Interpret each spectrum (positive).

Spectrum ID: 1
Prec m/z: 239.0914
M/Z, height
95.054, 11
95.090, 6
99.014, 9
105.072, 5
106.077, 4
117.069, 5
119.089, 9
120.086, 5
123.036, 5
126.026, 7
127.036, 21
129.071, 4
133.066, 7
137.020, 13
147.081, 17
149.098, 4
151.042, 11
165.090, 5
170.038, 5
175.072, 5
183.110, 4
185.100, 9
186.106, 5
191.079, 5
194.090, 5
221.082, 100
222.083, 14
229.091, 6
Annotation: Ion C12H15O5+, likely [M+H]+ of C12H14O5; structure open. (p = 0.84). Elutes at 3.8 min.
Fragment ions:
- 129.071 C10H9+ loss of C2H6O5
- 133.066 C9H9O+ loss of C3H6O4
- 147.081 C10H11O+ loss of C2H4O4
- 149.098 C10H13O+ loss of C2H2O4
- 221.082 C12H13O4+ loss of H2O
Chance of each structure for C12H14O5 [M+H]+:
- 3,4,5-Trimethoxycinnamic acid, COc1cc(C=CC(=O)O)cc(OC)c1OC, p=0.07
- Sclerotinin B, Cc1c(O)c(C)c2c(c1O)C(=O)OC(C)(O)C2, p=0.03
- none of these, p=0.90

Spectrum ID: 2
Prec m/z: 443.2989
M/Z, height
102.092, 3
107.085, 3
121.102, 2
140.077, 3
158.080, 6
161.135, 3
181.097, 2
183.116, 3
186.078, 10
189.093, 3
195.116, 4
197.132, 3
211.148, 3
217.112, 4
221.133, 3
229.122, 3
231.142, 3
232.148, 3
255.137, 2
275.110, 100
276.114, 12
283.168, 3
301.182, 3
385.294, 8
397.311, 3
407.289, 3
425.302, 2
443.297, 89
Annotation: Tentative composition C22H44NaO7+. (p = 0.58). Elutes at 6.5 min.
Fragment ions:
- 275.110 C10H20NaO7+ loss of C12H24
- 385.294 C20H42NaO5+ loss of C2H2O2
- 443.297 C22H44NaO7+ (precursor)
Chance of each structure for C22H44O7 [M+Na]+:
- 3,6,9,12,15-Pentaoxaheptacosanoicacid, CCCCCCCCCCCCOCCOCCOCCOCCOCC(=O)O, p=0.38
- none of these, p=0.62

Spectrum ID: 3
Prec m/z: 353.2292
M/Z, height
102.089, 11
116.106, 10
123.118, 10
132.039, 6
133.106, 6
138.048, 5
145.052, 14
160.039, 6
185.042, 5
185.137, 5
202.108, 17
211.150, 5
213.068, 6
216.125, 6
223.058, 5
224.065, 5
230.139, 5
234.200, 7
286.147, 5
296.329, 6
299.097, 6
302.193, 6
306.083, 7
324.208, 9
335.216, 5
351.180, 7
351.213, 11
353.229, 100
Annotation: Small ions: 123.118 C9H15+. Elutes at 4.4 min.

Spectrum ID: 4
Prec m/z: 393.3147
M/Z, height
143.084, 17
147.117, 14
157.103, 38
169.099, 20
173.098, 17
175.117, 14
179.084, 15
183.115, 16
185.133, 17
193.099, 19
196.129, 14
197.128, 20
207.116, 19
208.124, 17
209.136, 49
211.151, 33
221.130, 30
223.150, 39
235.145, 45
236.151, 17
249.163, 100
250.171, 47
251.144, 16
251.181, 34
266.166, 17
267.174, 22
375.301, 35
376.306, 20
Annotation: Small ions: 147.117 C11H15+. Elutes at 7.0 min.

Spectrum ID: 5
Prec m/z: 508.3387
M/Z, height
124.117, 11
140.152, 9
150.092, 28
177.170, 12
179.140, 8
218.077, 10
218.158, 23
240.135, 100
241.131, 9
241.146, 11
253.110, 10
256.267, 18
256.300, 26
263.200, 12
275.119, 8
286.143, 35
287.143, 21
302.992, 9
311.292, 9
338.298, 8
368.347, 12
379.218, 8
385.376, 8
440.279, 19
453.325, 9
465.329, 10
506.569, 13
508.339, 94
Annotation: [M+Na]+ of C30H47NO4; best candidate, uncertain: Melearoride A, CCCCCC1CCC(C)CCCCC(=O)N(C)C(Cc2ccc(OCC=C(C)C)cc2)C(=O)O1. This ion alone may not settle the call. (p = 0.63). Elutes at 8.0 min.
Fragment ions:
- 150.092 C9H12NO+
- 241.146 C13H21O4+
- 256.300 C17H38N+
- 263.200 C15H28NaO2+
- 368.347 C27H44+•
- 440.279 C25H39NNaO4+ loss of C5H8
- 508.339 C30H47NNaO4+ (precursor)

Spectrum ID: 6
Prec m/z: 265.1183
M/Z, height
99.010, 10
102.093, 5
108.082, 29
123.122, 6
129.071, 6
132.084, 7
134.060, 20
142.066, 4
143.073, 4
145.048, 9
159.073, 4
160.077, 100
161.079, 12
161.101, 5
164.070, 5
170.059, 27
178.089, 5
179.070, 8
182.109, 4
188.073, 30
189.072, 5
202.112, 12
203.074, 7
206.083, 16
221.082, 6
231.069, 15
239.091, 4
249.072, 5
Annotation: Tentative composition C13H17N2O4+. (p = 0.51). Elutes at 3.5 min.
Fragment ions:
- 108.082 C7H10N+ loss of C6H7NO4
- 129.071 C10H9+ loss of C3H8N2O4
- 134.060 C8H8NO+ loss of C5H9NO3
- 142.066 C10H8N+ loss of C3H9NO4
- 160.077 C10H10NO+ loss of C3H7NO3
- 179.070 C10H11O3+ loss of C3H6N2O
- 202.112 C12H14N2O+•
- 206.083 C11H12NO3+ loss of C2H5NO
- 221.082 C12H13O4+ loss of CH4N2

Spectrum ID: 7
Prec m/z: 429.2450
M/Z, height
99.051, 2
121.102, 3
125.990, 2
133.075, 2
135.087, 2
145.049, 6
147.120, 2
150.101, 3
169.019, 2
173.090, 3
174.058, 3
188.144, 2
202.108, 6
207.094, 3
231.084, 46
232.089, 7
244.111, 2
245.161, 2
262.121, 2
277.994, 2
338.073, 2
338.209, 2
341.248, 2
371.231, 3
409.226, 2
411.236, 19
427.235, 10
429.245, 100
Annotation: Losses from the precursor: H2O to 411.236. Small ions: 121.102 C9H13+. Elutes at 4.7 min.

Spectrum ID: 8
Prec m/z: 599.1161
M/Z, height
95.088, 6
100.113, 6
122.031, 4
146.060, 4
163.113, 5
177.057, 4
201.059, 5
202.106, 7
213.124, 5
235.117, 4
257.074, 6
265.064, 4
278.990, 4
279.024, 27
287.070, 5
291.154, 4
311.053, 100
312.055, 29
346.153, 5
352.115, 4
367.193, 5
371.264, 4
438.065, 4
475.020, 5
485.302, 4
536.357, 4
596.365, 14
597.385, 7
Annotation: Tentative composition C30H24NaO12+. (p = 0.58). Elutes at 4.2 min.
Fragment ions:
- 163.113 C11H15O+
- 311.053 C15H12NaO6+

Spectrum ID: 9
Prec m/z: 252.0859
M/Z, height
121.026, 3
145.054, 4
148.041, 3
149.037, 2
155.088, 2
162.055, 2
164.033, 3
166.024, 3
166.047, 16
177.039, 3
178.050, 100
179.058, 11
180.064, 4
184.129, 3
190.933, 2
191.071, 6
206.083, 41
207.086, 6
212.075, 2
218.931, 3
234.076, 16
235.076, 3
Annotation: Ion C12H14NO5+, likely [M+H]+ of C12H13NO5; structure open. (p = 0.88). Elutes at 2.2 min.
Fragment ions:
- 178.050 C9H8NO3+ loss of C3H6O2
- 179.058 C9H9NO3+•
- 191.071 C11H11O3+ loss of CH3NO2
- 206.083 C11H12NO3+ loss of CH2O2
- 234.076 C12H12NO4+ loss of H2O
Chance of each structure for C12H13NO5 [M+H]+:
- O=C(O)CCCN1Cc2c(O)cc(O)cc2C1=O (in silico), p=0.19
- none of these, p=0.81

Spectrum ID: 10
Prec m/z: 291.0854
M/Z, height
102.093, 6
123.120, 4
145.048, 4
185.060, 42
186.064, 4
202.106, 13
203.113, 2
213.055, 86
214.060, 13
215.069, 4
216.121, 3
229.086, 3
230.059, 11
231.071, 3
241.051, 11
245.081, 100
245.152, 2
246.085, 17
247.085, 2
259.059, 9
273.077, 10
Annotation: Ion C15H15O6+, likely [M+H]+ of C15H14O6; structure open. (p = 0.82). Elutes at 4.3 min.
Fragment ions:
- 185.060 C12H9O2+ loss of C3H6O4
- 213.055 C13H9O3+ loss of C2H6O3
- 230.059 C13H10O4+•
- 241.051 C14H9O4+ loss of CH6O2
- 245.081 C14H13O4+ loss of CH2O2
- 273.077 C15H13O5+ loss of H2O
Chance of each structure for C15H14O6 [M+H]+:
- Plumericin, CC=C1C(=O)OC23C=CC4C(C(=O)OC)=COC(OC12)C43, p=0.25
- COC1=CC(=O)c2c(O)c(CO)c3c(c2C1=O)CC(C)O3, p=0.05
- none of these, p=0.70

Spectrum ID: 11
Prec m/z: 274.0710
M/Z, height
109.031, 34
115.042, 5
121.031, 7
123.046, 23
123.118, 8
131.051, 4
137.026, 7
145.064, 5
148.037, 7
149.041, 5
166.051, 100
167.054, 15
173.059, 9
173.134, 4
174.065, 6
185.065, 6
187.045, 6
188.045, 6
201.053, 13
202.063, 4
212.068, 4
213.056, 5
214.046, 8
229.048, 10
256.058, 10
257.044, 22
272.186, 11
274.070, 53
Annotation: Small ions: 123.046 C7H7O2+. Elutes at 2.4 min.

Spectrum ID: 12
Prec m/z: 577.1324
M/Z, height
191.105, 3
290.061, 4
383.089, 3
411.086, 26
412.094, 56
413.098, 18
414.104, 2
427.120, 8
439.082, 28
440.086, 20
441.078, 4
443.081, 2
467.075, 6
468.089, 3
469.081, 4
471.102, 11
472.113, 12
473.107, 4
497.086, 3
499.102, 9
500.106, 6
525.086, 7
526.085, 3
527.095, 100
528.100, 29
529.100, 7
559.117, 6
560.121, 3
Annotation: Tentative composition C30H25O12+. This ion alone may not settle the call. Elutes at 5.9 min.

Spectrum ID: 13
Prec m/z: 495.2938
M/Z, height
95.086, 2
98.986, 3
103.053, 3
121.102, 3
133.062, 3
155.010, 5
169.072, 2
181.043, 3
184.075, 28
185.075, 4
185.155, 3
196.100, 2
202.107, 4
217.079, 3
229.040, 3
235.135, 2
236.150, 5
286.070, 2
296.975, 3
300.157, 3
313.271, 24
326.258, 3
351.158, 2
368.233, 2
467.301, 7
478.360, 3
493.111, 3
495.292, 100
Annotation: Losses from the precursor: CO to 467.301. Small ions: 121.102 C9H13+, 95.086 C7H11+. Elutes at 5.9 min.

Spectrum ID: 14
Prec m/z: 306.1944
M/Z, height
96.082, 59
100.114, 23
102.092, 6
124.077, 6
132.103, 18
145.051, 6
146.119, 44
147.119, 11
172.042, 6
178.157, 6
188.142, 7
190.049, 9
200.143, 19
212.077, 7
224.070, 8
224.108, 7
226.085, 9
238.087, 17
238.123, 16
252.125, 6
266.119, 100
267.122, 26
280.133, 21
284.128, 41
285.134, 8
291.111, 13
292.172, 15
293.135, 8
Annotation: Small ions: 146.119 C7H16NO2+. Elutes at 3.4 min.

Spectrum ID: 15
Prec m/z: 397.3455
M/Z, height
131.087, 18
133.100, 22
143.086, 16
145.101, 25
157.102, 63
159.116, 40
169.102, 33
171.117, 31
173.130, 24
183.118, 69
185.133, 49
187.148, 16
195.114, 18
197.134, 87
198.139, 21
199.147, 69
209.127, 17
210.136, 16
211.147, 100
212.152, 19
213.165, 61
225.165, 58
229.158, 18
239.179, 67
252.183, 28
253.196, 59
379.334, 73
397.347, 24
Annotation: Composition C28H45O+; not identified further. Elutes at 7.4 min.

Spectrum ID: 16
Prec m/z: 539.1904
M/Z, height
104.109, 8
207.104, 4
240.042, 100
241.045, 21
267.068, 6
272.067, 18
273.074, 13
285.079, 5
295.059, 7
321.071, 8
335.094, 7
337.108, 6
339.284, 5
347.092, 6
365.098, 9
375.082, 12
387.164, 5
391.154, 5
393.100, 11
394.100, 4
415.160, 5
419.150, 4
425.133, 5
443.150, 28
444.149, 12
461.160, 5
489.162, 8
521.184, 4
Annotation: Ion C29H31O10+, likely [M+H]+ of C29H30O10; structure open. (p = 0.83). Elutes at 6.1 min.
Fragment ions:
- 207.104 C12H15O3+
- 240.042 C14H8O4+•
- 267.068 C16H11O4+
- 272.067 C15H12O5+•
- 335.094 C20H15O5+
- 337.108 C20H17O5+
- 347.092 C21H15O5+ loss of C8H16O5
- 391.154 C24H23O5+ loss of C5H8O5
- 393.100 C22H17O7+ loss of C7H14O3
- 419.150 C25H23O6+ loss of C4H8O4
- 443.150 C27H23O6+ loss of C2H8O4
- 461.160 C27H25O7+ loss of C2H6O3
- 521.184 C29H29O9+ loss of H2O
Chance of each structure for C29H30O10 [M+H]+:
- Bisorbicillchaetone A, CC=CCCC(=O)C1=C(O)C2(C)C(=O)C(C)(O)C1C1C2c2oc3cc(C)cc(O)c3c(=O)c2C1(O)C(=O)OC, p=0.16
- none of these, p=0.84

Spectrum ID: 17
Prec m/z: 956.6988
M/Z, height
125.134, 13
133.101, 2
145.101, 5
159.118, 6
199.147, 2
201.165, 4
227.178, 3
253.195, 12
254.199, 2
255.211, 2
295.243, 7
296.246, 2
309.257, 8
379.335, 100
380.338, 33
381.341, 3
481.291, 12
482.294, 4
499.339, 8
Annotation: Small ions: 159.118 C12H15+, 125.134 C9H17+. Elutes at 7.4 min.

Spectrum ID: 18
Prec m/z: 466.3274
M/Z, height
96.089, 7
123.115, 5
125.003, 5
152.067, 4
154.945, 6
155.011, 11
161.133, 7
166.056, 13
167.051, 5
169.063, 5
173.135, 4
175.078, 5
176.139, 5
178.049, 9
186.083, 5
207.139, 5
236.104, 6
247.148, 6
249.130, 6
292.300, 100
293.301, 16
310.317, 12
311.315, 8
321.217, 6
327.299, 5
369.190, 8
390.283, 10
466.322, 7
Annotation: Likely the lipid LPE O-18:1 (C23H48NO6P, [M+H]+). (p = 0.75). Elutes at 6.3 min.
Fragment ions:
- 155.011 C3H8O5P+
- 161.133 C12H17+
- 169.063 C5H14O4P+
- 207.139 C13H19O2+
- 236.104 C9H19NO4P+
- 292.300 C20H38N+ loss of C3H11O6P

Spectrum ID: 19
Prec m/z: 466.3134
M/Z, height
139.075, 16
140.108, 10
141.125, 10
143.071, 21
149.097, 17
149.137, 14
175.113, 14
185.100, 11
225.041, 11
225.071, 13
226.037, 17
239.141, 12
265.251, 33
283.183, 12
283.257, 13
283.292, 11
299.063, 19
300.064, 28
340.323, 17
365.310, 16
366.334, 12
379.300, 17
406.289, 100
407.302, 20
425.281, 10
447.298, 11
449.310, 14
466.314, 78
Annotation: Tentative composition C24H45NNaO6+. A better scan would help confirm this. Elutes at 7.1 min.

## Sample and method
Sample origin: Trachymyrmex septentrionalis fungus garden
Instrument: maXis
Material: ant trash material
Method: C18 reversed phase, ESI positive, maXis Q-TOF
Extract: dichloromethane:methanol 2:1
Project: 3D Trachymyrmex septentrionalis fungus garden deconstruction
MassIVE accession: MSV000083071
